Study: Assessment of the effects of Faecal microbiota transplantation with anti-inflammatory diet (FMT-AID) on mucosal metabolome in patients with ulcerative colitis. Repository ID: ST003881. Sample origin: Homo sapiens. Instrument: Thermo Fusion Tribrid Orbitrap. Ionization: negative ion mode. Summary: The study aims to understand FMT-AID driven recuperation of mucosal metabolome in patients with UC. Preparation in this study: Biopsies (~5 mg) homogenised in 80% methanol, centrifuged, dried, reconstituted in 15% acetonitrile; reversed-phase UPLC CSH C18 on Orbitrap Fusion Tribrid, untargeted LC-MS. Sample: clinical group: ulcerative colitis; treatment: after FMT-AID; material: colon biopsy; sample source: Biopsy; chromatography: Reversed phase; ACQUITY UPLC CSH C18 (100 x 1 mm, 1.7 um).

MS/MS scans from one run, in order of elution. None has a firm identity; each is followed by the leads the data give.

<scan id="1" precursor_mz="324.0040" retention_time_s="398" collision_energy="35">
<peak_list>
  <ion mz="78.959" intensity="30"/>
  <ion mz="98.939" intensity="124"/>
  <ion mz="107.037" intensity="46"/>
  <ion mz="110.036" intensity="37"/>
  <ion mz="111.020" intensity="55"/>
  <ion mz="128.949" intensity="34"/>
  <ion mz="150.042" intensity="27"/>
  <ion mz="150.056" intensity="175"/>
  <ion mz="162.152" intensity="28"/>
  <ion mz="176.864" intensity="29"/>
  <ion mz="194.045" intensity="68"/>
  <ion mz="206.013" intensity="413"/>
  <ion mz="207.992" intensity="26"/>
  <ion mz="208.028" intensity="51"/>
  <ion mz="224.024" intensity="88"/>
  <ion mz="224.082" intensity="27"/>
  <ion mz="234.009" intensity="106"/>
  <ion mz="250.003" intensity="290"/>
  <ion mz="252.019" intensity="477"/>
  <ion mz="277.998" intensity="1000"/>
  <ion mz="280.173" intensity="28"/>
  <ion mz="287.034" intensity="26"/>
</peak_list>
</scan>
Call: Mass differences fit CH2O2 to 277.998, C2H2O3 to 250.003. No formula scored well. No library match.

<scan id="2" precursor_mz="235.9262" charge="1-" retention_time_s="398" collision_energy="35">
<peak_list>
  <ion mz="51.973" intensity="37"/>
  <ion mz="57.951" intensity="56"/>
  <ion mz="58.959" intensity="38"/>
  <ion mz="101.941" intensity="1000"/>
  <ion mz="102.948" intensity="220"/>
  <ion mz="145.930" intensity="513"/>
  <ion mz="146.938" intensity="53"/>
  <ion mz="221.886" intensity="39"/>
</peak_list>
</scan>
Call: Reads as inorganic or metal-containing ion. Confidence 0.80.

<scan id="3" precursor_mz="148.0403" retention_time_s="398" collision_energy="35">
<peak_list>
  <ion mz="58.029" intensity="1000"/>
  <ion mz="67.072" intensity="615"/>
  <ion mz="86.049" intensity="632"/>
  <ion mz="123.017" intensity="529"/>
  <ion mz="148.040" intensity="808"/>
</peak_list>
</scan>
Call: The ion is C8H6NO2-. Another ion of the same compound would help confirm this.

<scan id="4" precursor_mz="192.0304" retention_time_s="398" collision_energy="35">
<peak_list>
  <ion mz="58.030" intensity="808"/>
  <ion mz="61.988" intensity="1000"/>
  <ion mz="94.030" intensity="377" label="C5H4NO- (C4H2O3 lost)"/>
  <ion mz="102.933" intensity="267"/>
  <ion mz="138.056" intensity="350"/>
  <ion mz="148.040" intensity="521" label="C8H6NO2- (CO2 lost)"/>
</peak_list>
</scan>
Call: Ion formula probably C9H6NO4-. Confidence 0.83.

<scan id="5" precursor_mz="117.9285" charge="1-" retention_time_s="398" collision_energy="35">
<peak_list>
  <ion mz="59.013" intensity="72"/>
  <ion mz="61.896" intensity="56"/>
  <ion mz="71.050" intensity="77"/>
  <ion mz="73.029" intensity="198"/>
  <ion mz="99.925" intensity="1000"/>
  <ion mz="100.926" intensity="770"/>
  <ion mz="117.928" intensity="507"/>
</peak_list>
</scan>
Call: Reads as inorganic or metal-containing ion. Confidence 0.80.

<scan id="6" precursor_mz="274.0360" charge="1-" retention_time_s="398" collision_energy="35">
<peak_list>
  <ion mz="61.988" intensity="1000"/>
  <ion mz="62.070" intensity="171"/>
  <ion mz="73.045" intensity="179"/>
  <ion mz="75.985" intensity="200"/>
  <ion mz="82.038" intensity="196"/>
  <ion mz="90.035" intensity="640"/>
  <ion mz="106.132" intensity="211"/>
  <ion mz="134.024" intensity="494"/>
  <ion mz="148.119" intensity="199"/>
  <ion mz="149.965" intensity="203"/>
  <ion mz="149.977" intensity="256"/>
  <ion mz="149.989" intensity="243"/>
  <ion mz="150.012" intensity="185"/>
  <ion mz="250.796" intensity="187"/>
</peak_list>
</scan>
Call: Ranked ion formulas (unconfirmed): C13H8NO6- 0.67. Assuming C13H8NO6-: assigned ions: 134.024 C7H4NO2-, 90.035 C6H4N-. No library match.

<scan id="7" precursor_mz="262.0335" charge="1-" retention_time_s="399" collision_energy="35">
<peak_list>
  <ion mz="107.037" intensity="565" label="C6H5NO-•"/>
  <ion mz="108.045" intensity="56" label="C6H6NO- (C4H3NaO5 lost)"/>
  <ion mz="150.056" intensity="1000" label="C8H8NO2- (C2HNaO4 lost)"/>
  <ion mz="194.046" intensity="883" label="C9H8NO4- (CHNaO2 lost)"/>
</peak_list>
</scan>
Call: Likely N-Acetyl Mesalazine, CC(=O)Nc1ccc(O)c(C(=O)O)c1 (C9H9NO4, [M-H+HCOONa]-). Another ion of the same compound would help confirm this. Confidence 0.90.

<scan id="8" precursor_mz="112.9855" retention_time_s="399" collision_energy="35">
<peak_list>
  <ion mz="68.995" intensity="1000" label="CF3- (CO2 lost)"/>
  <ion mz="69.034" intensity="54"/>
  <ion mz="84.990" intensity="49" label="CF3O- (CO lost)"/>
  <ion mz="112.986" intensity="39" label="C2F3O2- (precursor)"/>
</peak_list>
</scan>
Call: Likely Trifluoroacetic acid, O=C(O)C(F)(F)F (C2HF3O2, [M-H]-). Confidence 0.81.
Possible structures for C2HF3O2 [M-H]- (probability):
  Trifluoroacetic acid, O=C(O)C(F)(F)F, p=0.81
  not listed, p=0.19

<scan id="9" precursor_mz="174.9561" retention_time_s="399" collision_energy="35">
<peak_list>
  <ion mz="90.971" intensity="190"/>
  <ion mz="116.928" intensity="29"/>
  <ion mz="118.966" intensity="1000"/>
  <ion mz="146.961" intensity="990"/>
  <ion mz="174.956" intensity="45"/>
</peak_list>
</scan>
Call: Probably not a sample metabolite as such: calcium adduct ion, CaC3H3O6-. Confidence 0.89.

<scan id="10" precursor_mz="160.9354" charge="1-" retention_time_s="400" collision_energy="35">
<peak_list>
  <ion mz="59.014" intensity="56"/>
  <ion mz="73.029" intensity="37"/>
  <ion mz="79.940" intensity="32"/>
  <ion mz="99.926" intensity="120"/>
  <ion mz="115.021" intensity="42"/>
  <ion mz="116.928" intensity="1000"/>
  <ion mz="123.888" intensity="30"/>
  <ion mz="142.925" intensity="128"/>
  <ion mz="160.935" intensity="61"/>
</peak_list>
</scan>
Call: Reads as inorganic or metal-containing ion. Confidence 0.80.

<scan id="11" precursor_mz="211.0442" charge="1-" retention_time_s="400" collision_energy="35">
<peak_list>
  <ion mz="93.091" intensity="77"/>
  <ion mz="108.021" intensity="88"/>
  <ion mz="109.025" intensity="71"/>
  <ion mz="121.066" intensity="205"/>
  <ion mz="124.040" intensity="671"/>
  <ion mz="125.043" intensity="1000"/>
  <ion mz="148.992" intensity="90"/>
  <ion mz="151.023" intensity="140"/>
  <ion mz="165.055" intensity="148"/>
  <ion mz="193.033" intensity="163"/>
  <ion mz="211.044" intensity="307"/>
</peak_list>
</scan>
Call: The ion is C9H8NO5-. The selected precursor is its M+1 isotope peak.

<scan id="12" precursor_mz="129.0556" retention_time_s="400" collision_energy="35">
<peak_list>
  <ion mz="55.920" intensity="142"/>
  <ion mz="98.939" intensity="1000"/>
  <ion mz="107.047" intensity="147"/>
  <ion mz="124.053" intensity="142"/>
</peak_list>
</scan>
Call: Ion formula probably C6H9O3-. Some main peaks are unassigned, so the spectrum may be mixed.

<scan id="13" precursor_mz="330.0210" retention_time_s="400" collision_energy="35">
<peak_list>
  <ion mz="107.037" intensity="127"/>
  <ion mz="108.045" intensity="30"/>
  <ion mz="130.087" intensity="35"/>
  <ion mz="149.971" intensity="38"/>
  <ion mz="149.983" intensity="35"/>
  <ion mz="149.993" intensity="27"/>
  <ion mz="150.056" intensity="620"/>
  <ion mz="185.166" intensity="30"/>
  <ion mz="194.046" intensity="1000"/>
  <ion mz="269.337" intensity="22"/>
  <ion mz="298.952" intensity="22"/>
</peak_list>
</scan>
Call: Ranked ion formulas (unconfirmed): C12H13NO6PS- 0.78; C10H8N3O10- 0.16. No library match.

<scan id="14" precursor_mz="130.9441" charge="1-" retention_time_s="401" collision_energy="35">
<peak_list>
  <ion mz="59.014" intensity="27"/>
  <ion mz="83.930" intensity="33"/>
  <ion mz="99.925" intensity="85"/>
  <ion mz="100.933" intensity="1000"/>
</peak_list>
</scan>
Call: Reads as inorganic or metal-containing ion. Confidence 0.80.

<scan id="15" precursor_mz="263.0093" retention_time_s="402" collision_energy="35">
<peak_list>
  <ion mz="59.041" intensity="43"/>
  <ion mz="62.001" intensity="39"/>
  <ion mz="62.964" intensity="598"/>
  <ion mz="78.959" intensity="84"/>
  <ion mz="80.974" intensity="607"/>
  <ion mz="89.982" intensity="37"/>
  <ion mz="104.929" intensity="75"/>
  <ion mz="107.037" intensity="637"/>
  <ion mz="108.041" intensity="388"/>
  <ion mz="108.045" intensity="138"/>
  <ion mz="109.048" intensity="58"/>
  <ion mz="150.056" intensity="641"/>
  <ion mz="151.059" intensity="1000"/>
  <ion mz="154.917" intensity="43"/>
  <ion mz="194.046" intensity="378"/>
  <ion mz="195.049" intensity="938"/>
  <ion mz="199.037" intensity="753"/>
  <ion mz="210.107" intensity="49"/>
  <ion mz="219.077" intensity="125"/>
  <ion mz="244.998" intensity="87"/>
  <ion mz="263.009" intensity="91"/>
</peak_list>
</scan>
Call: Reads as inorganic or metal-containing ion. A better scan would help confirm this. Confidence 0.78.

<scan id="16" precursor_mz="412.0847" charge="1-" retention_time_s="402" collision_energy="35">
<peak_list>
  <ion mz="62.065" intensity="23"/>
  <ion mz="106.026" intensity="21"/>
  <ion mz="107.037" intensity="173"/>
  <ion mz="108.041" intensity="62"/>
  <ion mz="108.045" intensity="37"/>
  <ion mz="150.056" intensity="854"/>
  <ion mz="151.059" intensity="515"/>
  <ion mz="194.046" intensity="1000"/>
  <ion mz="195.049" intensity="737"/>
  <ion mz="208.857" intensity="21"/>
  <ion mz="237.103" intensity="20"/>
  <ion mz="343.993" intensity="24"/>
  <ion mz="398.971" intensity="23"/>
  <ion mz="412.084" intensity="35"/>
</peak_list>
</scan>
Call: C18H14F3N2O6-; most likely C18H15F3N2O6 as [M-H]-. No structure assigned. The selected precursor is its M+1 isotope peak. Confidence 0.82.

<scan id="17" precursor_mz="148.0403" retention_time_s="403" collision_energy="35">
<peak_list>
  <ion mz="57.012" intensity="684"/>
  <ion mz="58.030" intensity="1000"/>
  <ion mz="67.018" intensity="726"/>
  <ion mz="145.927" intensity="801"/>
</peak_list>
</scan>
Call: Ion formula probably C8H6NO2-. A better scan would help confirm this.

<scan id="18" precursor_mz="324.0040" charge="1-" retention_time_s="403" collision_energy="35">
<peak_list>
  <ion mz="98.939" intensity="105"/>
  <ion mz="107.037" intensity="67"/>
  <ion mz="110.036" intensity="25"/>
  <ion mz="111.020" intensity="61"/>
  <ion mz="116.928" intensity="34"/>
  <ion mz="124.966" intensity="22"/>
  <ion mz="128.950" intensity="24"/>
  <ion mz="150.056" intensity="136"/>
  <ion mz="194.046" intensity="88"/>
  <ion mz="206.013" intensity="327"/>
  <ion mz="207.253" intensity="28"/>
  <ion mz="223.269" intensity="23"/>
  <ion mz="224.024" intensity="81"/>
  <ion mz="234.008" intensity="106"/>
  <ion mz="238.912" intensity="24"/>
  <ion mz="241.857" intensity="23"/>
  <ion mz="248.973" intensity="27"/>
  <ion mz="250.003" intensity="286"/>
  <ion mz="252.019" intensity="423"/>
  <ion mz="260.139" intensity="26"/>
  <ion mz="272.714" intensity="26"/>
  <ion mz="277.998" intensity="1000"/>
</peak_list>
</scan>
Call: Mass differences fit CH2O2 to 277.998, C2H2O3 to 250.003. No formula scored well. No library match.

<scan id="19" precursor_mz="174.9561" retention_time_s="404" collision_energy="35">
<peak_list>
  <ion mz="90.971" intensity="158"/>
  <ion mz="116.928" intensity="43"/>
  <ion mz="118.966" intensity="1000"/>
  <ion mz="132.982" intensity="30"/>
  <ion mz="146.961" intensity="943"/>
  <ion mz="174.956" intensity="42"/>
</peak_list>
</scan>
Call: Probably not a sample metabolite as such: calcium adduct ion, CaC3H3O6-. Confidence 0.89.

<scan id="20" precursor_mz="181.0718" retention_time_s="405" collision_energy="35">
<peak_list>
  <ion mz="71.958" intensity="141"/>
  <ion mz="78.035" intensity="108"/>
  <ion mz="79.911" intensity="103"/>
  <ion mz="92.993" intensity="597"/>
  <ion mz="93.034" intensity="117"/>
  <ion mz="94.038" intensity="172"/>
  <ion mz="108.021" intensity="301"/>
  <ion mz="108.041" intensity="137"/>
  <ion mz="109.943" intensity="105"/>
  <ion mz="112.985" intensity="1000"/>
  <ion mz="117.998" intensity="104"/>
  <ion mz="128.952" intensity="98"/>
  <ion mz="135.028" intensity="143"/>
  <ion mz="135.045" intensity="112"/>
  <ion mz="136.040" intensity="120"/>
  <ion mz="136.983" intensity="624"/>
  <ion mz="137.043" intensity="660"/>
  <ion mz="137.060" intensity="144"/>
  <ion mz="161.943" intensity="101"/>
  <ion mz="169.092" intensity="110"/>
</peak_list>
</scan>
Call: Ion formula probably C6H13O6-. Some main peaks are unassigned, so the spectrum may be mixed.

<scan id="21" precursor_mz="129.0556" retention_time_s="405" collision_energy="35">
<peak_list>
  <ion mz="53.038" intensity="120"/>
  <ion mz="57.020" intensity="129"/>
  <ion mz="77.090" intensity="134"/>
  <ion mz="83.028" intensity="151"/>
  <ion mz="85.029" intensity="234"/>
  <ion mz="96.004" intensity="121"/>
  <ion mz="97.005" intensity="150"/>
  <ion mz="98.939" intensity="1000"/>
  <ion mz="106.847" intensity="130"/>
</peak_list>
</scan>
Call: Ion formula probably C6H9O3-. Some main peaks are unassigned, so the spectrum may be mixed.

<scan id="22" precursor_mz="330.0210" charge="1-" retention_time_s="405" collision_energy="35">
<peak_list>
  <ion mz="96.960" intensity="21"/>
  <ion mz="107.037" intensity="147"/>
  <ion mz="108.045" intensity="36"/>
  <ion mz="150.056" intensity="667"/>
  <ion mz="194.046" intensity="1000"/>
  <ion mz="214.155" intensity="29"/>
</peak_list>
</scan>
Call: Ranked ion formulas (unconfirmed): C12H13NO6PS- 0.35; C13H13ClNO5S- 0.29; C10H8N3O10- 0.13. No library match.
